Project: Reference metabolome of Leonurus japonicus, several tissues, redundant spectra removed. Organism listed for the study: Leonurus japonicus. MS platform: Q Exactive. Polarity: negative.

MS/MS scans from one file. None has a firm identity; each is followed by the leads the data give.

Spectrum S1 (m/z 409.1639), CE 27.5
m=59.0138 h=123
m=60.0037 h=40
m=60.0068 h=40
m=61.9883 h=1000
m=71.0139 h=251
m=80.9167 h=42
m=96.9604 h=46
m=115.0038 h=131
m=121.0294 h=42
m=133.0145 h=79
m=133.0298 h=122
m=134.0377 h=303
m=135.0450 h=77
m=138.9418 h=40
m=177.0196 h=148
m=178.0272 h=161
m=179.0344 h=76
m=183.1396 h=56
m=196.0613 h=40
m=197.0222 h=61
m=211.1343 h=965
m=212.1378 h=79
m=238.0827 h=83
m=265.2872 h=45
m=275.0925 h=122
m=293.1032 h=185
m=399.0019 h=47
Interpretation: Small ions: 115.0038 C4H3O4-, 71.0139 C3H3O2-, 59.0138 C2H3O2-. No confident formula. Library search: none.

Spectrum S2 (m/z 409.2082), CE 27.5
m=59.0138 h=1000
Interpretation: Tentative composition C18H33O10-. (p = 0.57).
Annotated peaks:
  59.0138 C2H3O2-

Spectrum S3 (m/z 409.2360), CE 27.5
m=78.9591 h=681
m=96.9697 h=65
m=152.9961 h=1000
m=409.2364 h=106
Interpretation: Likely the lipid LPA 16:0 (C19H39O7P, [M-H]-). (p = 0.84).
Annotated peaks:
  409.2364 precursor
  152.9961 C3H6O5P-
  96.9697 H2O4P-
  78.9591 O3P-

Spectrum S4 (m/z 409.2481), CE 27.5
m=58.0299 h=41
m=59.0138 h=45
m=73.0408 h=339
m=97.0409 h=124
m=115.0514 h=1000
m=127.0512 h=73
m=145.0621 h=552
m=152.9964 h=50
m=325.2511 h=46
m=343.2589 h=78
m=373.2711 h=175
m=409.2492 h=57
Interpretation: Losses from the precursor: HCl to 373.2711. Small ions: 145.0621 C5H9N2O3-, 127.0512 C5H7N2O2-, 115.0514 C4H7N2O2-, 97.0409 C4H5N2O-, 73.0408 C2H5N2O-. No confident formula. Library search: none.

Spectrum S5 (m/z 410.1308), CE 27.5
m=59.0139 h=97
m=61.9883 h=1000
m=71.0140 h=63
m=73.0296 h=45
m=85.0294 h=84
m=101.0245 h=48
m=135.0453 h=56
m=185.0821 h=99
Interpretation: Small ions: 85.0294 C4H5O2-, 71.0140 C3H3O2-, 59.0139 C2H3O2-. No confident formula. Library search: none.

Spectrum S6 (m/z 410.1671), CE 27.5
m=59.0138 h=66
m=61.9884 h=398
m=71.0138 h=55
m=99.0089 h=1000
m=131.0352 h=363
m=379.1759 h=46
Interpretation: Small ions: 131.0352 C5H7O4-, 99.0089 C4H3O3-, 71.0138 C3H3O2-, 59.0138 C2H3O2-. No confident formula. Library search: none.

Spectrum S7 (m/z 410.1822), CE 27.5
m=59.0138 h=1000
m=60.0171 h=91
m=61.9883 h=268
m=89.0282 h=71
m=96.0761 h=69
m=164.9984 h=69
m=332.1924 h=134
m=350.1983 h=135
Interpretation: Tentative composition C20H28NO8-. (p = 0.82).
Annotated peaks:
  59.0138 C2H3O2-

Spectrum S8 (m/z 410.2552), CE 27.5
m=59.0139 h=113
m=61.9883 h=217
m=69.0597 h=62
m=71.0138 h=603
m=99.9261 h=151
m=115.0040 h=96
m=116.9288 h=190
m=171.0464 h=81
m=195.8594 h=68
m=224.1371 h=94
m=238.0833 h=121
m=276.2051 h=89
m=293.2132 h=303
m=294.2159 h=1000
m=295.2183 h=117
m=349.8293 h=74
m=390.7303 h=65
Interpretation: Tentative composition C22H36NO6-.

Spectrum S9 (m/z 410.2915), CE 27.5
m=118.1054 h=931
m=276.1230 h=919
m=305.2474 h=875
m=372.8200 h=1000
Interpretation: Tentative composition C23H40NO5-. Much of the strong signal is not assigned to this ion.

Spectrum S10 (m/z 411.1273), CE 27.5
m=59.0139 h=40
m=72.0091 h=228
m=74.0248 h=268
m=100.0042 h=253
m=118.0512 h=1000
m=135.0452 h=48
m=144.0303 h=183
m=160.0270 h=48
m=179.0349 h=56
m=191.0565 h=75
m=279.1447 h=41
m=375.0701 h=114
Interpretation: [M-H]- of C15H20N6O8, probably N6-Threonylcarbamoyladenosine, CC(O)C(NC(=O)Nc1ncnc2c1ncn2C1OC(CO)C(O)C1O)C(=O)O. (p = 0.84).
Annotated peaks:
  191.0565 C7H11O6-
  179.0349 C9H7O4-
  144.0303 C5H6NO4- from *C(=O)NC(C(=O)O)C(C)O
  135.0452 C8H7O2-
  118.0512 C4H8NO3- from *NC(C(=O)O)C(C)O
  100.0042 C3H2NO3-
  74.0248 C2H4NO2- glycinate
  72.0091 C2H2NO2-
  59.0139 C2H3O2- acetate or sugar cross-ring ion
Possible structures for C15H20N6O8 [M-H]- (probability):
  N6-Threonylcarbamoyladenosine, CC(O)C(NC(=O)Nc1ncnc2c1ncn2C1OC(CO)C(O)C1O)C(=O)O 0.84
  something else 0.16

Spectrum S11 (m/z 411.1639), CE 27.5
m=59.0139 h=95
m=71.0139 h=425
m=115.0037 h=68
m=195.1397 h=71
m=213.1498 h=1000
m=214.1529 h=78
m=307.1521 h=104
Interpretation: Small ions: 115.0037 C4H3O4-, 71.0139 C3H3O2-, 59.0139 C2H3O2-. No confident formula. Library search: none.

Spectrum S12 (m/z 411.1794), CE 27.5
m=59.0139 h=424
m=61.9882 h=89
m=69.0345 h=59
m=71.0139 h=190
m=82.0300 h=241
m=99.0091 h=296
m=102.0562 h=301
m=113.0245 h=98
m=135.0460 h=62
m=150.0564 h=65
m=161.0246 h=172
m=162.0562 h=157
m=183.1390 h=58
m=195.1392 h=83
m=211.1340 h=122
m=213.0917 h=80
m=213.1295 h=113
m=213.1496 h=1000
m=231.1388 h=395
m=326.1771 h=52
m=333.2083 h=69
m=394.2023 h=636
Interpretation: Small ions: 113.0245 C5H5O3-, 102.0562 C4H8NO2-, 99.0091 C4H3O3-, 82.0300 C4H4NO-, 71.0139 C3H3O2-, 69.0345 C4H5O-, 59.0139 C2H3O2-. No confident formula. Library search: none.

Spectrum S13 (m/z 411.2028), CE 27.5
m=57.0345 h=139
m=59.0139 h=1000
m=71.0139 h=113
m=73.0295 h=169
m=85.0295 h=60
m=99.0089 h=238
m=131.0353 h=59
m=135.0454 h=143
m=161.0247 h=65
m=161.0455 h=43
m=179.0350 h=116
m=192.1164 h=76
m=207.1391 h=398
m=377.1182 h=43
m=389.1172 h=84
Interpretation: Ion C21H31O8-, likely [M-H]- of C21H32O8; structure open. (p = 0.89).
Annotated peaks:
  207.1391 C13H19O2-
  179.0350 C9H7O4-
  161.0455 C6H9O5-
  161.0247 C9H5O3-
  135.0454 C8H7O2-
  131.0353 C5H7O4-
  99.0089 C4H3O3-
  85.0295 C4H5O2-
  73.0295 C3H5O2-
  71.0139 C3H3O2-
  59.0139 C2H3O2-
  57.0345 C3H5O-
Possible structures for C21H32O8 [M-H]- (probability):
  CC(=O)OCC1OC(OC(C)C=CC2C(C)=CC(=O)CC2(C)C)C(O)C(O)C1O 0.33
  something else 0.67

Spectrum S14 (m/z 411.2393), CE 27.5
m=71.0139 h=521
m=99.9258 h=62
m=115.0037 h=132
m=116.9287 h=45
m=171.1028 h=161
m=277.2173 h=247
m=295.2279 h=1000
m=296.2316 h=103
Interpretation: Ion C22H35O7-, likely [M-H]- of C22H36O7; structure open. (p = 0.90).
Annotated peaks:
  295.2279 C18H31O3-
  277.2173 C18H29O2-
  171.1028 C9H15O3-
  115.0037 C4H3O4-
  71.0139 C3H3O2-

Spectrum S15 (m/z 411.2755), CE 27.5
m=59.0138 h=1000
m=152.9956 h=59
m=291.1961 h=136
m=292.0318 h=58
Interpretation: Ion C23H39O6-, likely [M-H]- of C23H40O6; structure open. (p = 0.84).
Annotated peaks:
  291.1961 C18H27O3-
  59.0138 C2H3O2-

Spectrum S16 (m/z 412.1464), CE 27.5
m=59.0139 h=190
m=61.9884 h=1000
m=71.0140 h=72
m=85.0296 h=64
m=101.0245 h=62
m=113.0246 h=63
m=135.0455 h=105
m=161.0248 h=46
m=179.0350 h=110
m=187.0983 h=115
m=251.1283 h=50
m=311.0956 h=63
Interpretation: Small ions: 113.0246 C5H5O3-, 101.0245 C4H5O3-, 85.0296 C4H5O2-, 71.0140 C3H3O2-, 59.0139 C2H3O2-. No confident formula. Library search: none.

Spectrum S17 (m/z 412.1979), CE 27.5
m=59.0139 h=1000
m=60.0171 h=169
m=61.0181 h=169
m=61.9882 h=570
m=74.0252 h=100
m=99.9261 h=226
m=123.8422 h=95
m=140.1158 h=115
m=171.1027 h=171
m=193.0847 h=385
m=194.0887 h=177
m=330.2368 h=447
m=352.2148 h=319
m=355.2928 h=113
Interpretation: Small ions: 171.1027 C9H15O3-, 74.0252 C2H4NO2-, 59.0139 C2H3O2-. No confident formula. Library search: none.

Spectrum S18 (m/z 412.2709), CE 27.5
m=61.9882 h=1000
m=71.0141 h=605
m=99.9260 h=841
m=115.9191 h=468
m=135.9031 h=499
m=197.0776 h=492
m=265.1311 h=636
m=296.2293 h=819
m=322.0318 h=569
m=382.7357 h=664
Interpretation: Tentative composition C22H38NO6-. Much of the strong signal is not assigned to this ion.

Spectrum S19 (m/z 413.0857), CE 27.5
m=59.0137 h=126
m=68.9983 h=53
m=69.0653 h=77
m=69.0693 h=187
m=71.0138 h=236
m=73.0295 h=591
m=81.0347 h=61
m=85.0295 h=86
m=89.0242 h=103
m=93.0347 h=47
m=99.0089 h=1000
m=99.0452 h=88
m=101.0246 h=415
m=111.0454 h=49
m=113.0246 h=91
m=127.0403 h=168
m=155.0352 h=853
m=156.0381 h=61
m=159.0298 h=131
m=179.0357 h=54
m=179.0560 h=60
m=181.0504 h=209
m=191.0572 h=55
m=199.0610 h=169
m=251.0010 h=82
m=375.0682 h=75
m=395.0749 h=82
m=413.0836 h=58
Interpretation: Tentative composition C15H22ClO11-. (p = 0.60).
Annotated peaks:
  413.0836 precursor
  395.0749 C15H20ClO10- loss of H2O
  199.0610 C9H11O5-
  191.0572 C7H11O6-
  181.0504 C9H9O4-
  179.0560 C6H11O6-
  179.0357 C9H7O4-
  159.0298 C6H7O5-
  155.0352 C7H7O4-
  127.0403 C6H7O3-
  113.0246 C5H5O3-
  111.0454 C6H7O2-
  101.0246 C4H5O3-
  99.0452 C5H7O2-
  99.0089 C4H3O3-
  93.0347 C6H5O-
  89.0242 C3H5O3-
  85.0295 C4H5O2-
  81.0347 C5H5O-
  73.0295 C3H5O2-
  71.0138 C3H3O2-
  68.9983 C3HO2-
  59.0137 C2H3O2-
